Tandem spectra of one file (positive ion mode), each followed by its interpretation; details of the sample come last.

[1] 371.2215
strong (>30%): 312.3262 187.1118 [C13H15O+ (C10H16O3 lost)] 121.1013 109.1015 [C8H13+] 107.0858 [C8H11+] 95.0859 [C7H11+] 90.0555 88.0762 81.0704 [C6H9+] 69.0705 [C5H9+]
medium (5-30%): 269.1902 [C19H25O+ (C4H6O3 lost)] 193.1206 188.1152 185.1327 [C14H17+ (C9H14O4 lost)] 173.1323 [C13H17+ (C10H14O4 lost)] 161.1325 [C12H17+] 159.1171 149.1329 [C11H17+] 147.1166 147.0806 [C10H11O+] 145.1018 135.1165 133.1015 131.0858 123.1170 119.0858 [C9H11+] 105.0698 [C8H9+] 97.1018 [C7H13+] 93.0703 [C7H9+] 83.0862 [C6H11+] 72.0449 71.0864 [C5H11+] 67.0550 [C5H7+] 60.0451 57.0706 [C4H9+] 55.0550 [C4H7+]
Best ion formula, uncertain: C23H31O4+. Retention time: 9.5 min.

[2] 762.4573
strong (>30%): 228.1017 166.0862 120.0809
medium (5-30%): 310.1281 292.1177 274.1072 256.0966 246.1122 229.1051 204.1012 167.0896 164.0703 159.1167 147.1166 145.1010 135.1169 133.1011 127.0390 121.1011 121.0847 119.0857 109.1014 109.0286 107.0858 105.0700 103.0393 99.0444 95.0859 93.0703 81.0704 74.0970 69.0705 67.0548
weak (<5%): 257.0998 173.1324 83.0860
Low-mass fragments fit 127.0390 C6H7O3+, 120.0809 C8H10N+, 119.0857 C9H11+, 109.1014 C8H13+, 109.0286 C6H5O2+, 107.0858 C8H11+, 105.0700 C8H9+, 103.0393 C4H7O3+, 99.0444 C5H7O2+, 95.0859 C7H11+, 93.0703 C7H9+, 81.0704 C6H9+. Retention time: 9.5 min.

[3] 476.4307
strong (>30%): 476.4309 [precursor] 326.3414 [C21H44NO+ (C6H14O4 lost)]
medium (5-30%): 458.4217 [C27H56NO4+ (H2O lost)] 370.3680 [C23H48NO2+ (C4H10O3 lost)] 327.3448 133.1010 121.1015 119.0856 [C9H11+] 109.1014 [C8H13+] 107.0858 [C8H11+] 102.0917 [C5H12NO+] 95.0859 [C7H11+] 93.0704 [C7H9+] 88.0762 [C4H10NO+] 83.0860 [C6H11+] 81.0705 [C6H9+] 74.0970 [C4H12N+] 71.0862 [C5H11+] 70.0657 [C4H8N+] 69.0705 [C5H9+] 67.0549 [C5H7+] 57.0706 [C4H9+]
weak (<5%): 414.3947 [C25H52NO3+ (C2H6O2 lost)] 328.3487 313.2144 282.3168 197.0415 159.1166 147.1177 145.1008 135.1166 123.1173 105.0700 97.1015 [C7H13+] 79.0547 55.0549 [C4H7+]
Best ion formula, uncertain: C27H58NO5+. Retention time: 9.5 min.

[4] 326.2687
strong (>30%): 76.0398 [C2H6NO2+]
medium (5-30%): 326.2689 [precursor] 233.2260 [C17H29+ (C2H7NO3 lost)] 149.1325 [C11H17+ (C8H19NO3 lost)] 135.1167 121.1013 111.1170 [C8H15+] 109.1014 [C8H13+] 107.0857 [C8H11+] 97.1015 [C7H13+] 97.0651 [C6H9O+] 95.0859 [C7H11+] 93.0703 [C7H9+] 83.0860 [C6H11+] 81.0704 [C6H9+] 71.0861 [C5H11+] 69.0704 [C5H9+] 67.0548 [C5H7+] 57.0705 [C4H9+] 55.0549 [C4H7+]
weak (<5%): 280.2629 251.2364 216.8719 201.0910 177.1637 163.1478 137.1323 136.1204 123.1169 122.1048 111.0807 98.1050 85.1017 [C6H13+] 82.0736 79.0547 [C6H7+] 77.0432
Likely the lipid FA 17:1 amide of glycine (C19H35NO3, [M+H]+). Retention time: 9.5 min.

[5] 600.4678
strong (>30%): 133.0862 89.0602 [C4H9O2+]
medium (5-30%): 277.2165 [C18H29O2+] 259.2055 [C18H27O+] 191.1792 [C14H23+] 177.1120 [C8H17O4+] 173.1324 [C13H17+] 171.1155 159.1168 154.0862 [C8H12NO2+] 149.1323 [C11H17+] 147.1167 145.1012 135.1169 133.1012 131.0857 123.1169 121.1014 119.0858 [C9H11+] 109.1015 [C8H13+] 107.0859 [C8H11+] 105.0702 [C8H9+] 97.1015 [C7H13+] 95.0860 [C7H11+] 93.0704 [C7H9+] 87.0445 [C4H7O2+] 85.0654 [C5H9O+] 83.0861 [C6H11+] 81.0704 [C6H9+] 79.0548 [C6H7+] 74.0970 71.0497 [C4H7O+] 69.0705 [C5H9+] 67.0549 [C5H7+] 57.0706 [C4H9+] 55.0550 [C4H7+]
Best ion formula, uncertain: C30H66NO10+. Retention time: 9.5 min.

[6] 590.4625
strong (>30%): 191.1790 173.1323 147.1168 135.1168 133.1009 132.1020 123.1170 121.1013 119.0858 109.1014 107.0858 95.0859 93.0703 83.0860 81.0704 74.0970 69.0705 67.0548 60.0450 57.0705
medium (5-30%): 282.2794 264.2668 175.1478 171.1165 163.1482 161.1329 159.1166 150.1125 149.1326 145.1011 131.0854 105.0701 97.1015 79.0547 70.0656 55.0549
Low-mass fragments fit 173.1323 C13H17+, 171.1165 C13H15+, 163.1482 C12H19+, 161.1329 C12H17+, 150.1125 C6H16NO3+, 149.1326 C11H17+, 132.1020 C6H14NO2+, 119.0858 C9H11+, 109.1014 C8H13+, 107.0858 C8H11+, 105.0701 C8H9+, 97.1015 C7H13+, 95.0859 C7H11+, 93.0703 C7H9+, 83.0860 C6H11+, 81.0704 C6H9+, 79.0547 C6H7+, 70.0656 C4H8N+. Retention time: 9.5 min.

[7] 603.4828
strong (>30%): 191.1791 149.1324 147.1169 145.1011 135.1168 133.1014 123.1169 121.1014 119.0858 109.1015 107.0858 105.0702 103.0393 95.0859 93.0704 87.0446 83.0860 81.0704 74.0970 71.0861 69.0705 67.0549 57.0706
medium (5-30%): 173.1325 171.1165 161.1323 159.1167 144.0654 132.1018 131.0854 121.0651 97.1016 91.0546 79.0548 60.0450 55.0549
Low-mass fragments fit 173.1325 C13H17+, 171.1165 C13H15+, 161.1323 C12H17+, 149.1324 C11H17+, 144.0654 C6H10NO3+, 132.1018 C6H14NO2+, 121.0651 C8H9O+, 119.0858 C9H11+, 109.1015 C8H13+, 107.0858 C8H11+, 105.0702 C8H9+, 103.0393 C4H7O3+, 97.1016 C7H13+, 95.0859 C7H11+, 93.0704 C7H9+, 91.0546 C7H7+, 87.0446 C4H7O2+, 83.0860 C6H11+. Retention time: 9.5 min.

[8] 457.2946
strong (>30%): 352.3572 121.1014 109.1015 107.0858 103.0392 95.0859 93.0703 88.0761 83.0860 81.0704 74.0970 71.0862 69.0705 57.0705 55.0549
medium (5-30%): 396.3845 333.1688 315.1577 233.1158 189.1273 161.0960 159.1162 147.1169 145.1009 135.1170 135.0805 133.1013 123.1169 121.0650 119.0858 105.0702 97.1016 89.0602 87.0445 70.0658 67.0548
Low-mass fragments fit 161.0960 C11H13O+, 135.0805 C9H11O+, 121.0650 C8H9O+, 119.0858 C9H11+, 109.1015 C8H13+, 107.0858 C8H11+, 105.0702 C8H9+, 103.0392 C4H7O3+, 97.1016 C7H13+, 95.0859 C7H11+, 93.0703 C7H9+, 89.0602 C4H9O2+, 88.0761 C4H10NO+, 87.0445 C4H7O2+, 83.0860 C6H11+, 81.0704 C6H9+. Retention time: 9.5 min.

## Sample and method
Source given for the study: environmental samples
Acquired on: Q Exactive HF
Preparation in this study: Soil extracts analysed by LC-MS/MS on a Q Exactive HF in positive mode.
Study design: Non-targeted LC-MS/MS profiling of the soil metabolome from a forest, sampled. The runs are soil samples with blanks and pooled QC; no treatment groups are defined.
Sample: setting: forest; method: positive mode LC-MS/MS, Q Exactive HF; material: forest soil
Title: Tuebingen Forest Soil Meta-Metabolome
Accession: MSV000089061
